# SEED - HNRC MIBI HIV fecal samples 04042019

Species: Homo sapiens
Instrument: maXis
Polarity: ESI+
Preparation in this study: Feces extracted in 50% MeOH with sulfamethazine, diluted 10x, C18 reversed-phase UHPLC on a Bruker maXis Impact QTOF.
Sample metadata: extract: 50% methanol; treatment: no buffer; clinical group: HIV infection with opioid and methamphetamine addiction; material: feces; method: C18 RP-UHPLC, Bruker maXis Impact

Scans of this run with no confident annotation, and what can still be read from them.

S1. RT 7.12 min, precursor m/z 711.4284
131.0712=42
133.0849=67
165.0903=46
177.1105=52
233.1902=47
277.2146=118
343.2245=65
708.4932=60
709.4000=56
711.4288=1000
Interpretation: Ion formula probably C36H64NaO12+. Another ion of the same compound would help confirm this. Estimated probability 0.68.
Peaks:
  133.0849: C6H13O3+
  165.0903: C10H13O2+
  177.1105: C8H17O4+
  233.1902: C16H25O+
  277.2146: C18H29O2+
  711.4288: C36H64NaO12+ (precursor)

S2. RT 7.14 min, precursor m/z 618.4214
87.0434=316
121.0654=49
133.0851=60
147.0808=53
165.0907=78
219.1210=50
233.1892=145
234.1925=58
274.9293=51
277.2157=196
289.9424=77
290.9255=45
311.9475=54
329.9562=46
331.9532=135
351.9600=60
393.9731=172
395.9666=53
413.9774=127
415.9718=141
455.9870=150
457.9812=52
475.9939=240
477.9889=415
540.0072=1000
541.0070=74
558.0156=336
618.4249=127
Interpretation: The ion is C32H60NO10+. Much of the strong signal is not assigned to this ion.

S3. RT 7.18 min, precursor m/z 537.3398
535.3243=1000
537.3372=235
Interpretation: Ion formula probably C28H50NaO8+. Another ion of the same compound would help confirm this.

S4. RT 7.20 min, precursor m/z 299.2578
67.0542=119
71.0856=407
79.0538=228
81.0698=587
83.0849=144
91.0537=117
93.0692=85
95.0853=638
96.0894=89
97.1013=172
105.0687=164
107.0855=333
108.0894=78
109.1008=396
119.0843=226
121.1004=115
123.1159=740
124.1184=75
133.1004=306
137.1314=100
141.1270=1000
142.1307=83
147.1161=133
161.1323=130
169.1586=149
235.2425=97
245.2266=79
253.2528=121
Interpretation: Tentatively 10-Oxooctadecanoic acid, CCCCCCCCC(=O)CCCCCCCCC(=O)O (C18H34O3, [M+H]+). Estimated probability 0.65.
Structure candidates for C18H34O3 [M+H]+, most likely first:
  0.65 10-Oxooctadecanoic acid, CCCCCCCCC(=O)CCCCCCCCC(=O)O
  0.35 not listed
Peaks:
  67.0542: C5H7+
  71.0856: C5H11+
  79.0538: C6H7+
  81.0698: C6H9+
  83.0849: C6H11+
  91.0537: C7H7+
  93.0692: C7H9+
  95.0853: C7H11+
  97.1013: C7H13+
  105.0687: C8H9+
  107.0855: C8H11+
  109.1008: C8H13+
  119.0843: C9H11+
  121.1004: C9H13+
  123.1159: C9H15+
  133.1004: C10H13+
  137.1314: C10H17+
  141.1270: C9H17O+
  147.1161: C11H15+
  161.1323: C12H17+
  169.1586: C11H21O+
  245.2266: C18H29+ loss of 3 H2O
  253.2528: C17H33O+ loss of CH2O2

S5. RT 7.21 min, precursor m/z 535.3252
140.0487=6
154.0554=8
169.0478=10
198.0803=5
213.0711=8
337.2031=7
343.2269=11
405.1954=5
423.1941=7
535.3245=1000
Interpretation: The ion is C28H48NaO8+. A better scan would help confirm this.

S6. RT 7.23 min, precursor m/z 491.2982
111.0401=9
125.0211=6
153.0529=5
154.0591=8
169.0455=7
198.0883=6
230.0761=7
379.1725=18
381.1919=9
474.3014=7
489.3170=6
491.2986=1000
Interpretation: C26H44NaO7+; most likely C26H44O7 as [M+Na]+. No structure assigned. A better scan would help confirm this. Estimated probability 0.78.
Peaks:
  125.0211: C4H6NaO3+
  169.0455: C6H10NaO4+
  198.0883: C10H14O4+•
  379.1725: C18H28NaO7+
  491.2986: C26H44NaO7+ (precursor)

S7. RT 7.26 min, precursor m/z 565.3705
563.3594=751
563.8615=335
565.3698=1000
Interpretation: Ion formula probably C30H54NaO8+. Another ion of the same compound would help confirm this.

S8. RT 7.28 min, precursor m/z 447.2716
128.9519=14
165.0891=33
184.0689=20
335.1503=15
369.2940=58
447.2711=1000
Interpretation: The ion is C24H40NaO6+. A better scan would help confirm this.

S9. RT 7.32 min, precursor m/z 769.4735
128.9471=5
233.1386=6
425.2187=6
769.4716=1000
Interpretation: Ion formula probably C39H70NaO13+. Another ion of the same compound would help confirm this.

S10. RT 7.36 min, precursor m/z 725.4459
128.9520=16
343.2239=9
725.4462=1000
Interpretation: Ion formula probably C43H67O5P2+. A better scan would help confirm this.

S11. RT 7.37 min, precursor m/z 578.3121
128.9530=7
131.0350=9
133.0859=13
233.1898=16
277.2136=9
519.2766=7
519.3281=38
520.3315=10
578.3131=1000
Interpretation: Ion formula probably C29H49NNaO7S+. Another ion of the same compound would help confirm this. Estimated probability 0.77.
Peaks:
  131.0350: C8H5NO+•
  233.1898: C16H25O+
  519.2766: C29H43O6S+ loss of H6NNaO
  519.3281: C28H48NaO7+ loss of CHNS
  578.3131: C29H49NNaO7S+ (precursor)

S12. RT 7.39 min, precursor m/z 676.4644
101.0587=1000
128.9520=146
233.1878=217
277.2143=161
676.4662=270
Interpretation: C35H66NO11+; most likely C35H62O11 as [M+NH4]+. No structure assigned. A better scan would help confirm this. Estimated probability 0.91.
Structure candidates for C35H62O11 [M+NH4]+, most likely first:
  0.10 CCC(=O)OCCOCCOCCOCCOCCOCCOCCOCCOCCOc1ccc(C(C)(C)CC(C)(C)C)cc1 (in silico)
  0.90 not listed
Peaks:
  101.0587: C5H9O2+
  277.2143: C18H29O2+
  676.4662: C35H66NO11+ (precursor)

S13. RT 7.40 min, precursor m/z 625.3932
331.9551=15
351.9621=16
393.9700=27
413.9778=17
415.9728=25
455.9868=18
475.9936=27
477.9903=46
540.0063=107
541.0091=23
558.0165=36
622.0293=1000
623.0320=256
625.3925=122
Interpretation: Ion formula probably C32H58NaO10+. Another ion of the same compound would help confirm this. Much of the strong signal is not assigned to this ion.

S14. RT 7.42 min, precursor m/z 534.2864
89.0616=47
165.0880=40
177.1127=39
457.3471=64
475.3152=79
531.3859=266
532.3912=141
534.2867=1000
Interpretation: Ion formula probably C27H45NNaO6S+. A better scan would help confirm this.

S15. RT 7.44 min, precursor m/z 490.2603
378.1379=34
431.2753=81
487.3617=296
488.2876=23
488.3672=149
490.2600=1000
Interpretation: Ion formula probably C25H41NNaO5S+. Another ion of the same compound would help confirm this.

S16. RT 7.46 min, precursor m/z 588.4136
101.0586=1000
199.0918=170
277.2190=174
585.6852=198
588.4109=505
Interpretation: C31H58NO9+; most likely C31H54O9 as [M+NH4]+. No structure assigned. A better scan would help confirm this. Estimated probability 0.79.
Structure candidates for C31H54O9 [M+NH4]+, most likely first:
  0.13 CCCCCCCCc1ccc(OCCOCCOCCOCCOCCOCCOCCOC(=O)CC)cc1 (in silico)
  0.03 CCCCCCCCc1ccc(OCCOCCOCCOCCOCCOCCOCCC(=O)OCC)cc1
  0.84 not listed
Peaks:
  101.0586: C5H9O2+
  588.4109: C31H58NO9+ (precursor)

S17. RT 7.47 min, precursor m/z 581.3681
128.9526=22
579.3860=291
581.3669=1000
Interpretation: Ion formula probably C30H54NaO9+. Another ion of the same compound would help confirm this.

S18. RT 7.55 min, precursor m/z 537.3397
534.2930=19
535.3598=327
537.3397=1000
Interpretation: Ion formula probably C28H50NaO8+. Another ion of the same compound would help confirm this.

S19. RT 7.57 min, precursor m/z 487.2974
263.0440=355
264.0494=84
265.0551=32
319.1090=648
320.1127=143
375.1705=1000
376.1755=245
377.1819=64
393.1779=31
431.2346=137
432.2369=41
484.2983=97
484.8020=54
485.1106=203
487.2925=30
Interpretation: C29H44O4P+; most likely C29H43O4P as [M+H]+. No structure assigned. A better scan would help confirm this. Estimated probability 0.87.
Structure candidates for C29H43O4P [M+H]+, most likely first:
  0.43 CC(C)(C)c1cc2c(c(C(C)(C)C)c1)OP(=O)(O)Oc1c(cc(C(C)(C)C)cc1C(C)(C)C)C2
  0.03 CC(C)(C)c1ccc2c(C(C)(C)C)c1Cc1c(C(C)(C)C)ccc(c1C(C)(C)C)OP(=O)(O)O2
  0.03 COP1(=O)Oc2c(cc(C(C)(C)C)cc2C(C)(C)C)-c2cc(C(C)(C)C)cc(C(C)(C)C)c2O1
  0.03 CC(C)(C)c1cc2c(c(C(C)(C)C)c1)Cc1c(cc(C(C)(C)C)cc1C(C)(C)C)OP(=O)(O)O2
  0.48 not listed
Peaks:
  319.1090: C17H20O4P+
  375.1705: C21H28O4P+
  431.2346: C25H36O4P+ loss of C4H8
  487.2925: C29H44O4P+ (precursor)
